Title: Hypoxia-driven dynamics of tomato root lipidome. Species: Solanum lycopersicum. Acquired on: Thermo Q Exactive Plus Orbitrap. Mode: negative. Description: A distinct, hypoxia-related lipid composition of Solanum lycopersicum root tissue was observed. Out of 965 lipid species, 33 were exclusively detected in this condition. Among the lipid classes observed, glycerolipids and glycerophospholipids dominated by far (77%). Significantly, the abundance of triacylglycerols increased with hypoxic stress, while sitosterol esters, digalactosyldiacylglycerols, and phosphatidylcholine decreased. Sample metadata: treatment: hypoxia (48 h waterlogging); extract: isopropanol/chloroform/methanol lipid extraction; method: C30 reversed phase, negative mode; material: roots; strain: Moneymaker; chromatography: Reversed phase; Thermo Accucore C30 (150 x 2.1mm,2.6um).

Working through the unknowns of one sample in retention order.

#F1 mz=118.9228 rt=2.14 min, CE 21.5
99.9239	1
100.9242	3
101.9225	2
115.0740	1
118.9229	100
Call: Reads as inorganic or metal-containing ion.

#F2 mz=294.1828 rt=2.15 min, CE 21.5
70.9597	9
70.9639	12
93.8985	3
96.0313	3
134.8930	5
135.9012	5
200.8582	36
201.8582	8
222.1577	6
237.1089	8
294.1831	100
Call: Best ion formula, uncertain: C14H29O4S-. The selected precursor is its M+1 isotope peak.

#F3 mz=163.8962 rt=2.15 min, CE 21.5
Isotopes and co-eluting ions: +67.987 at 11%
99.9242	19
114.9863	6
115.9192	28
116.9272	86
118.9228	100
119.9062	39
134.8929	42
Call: Reads as inorganic or metal-containing ion.
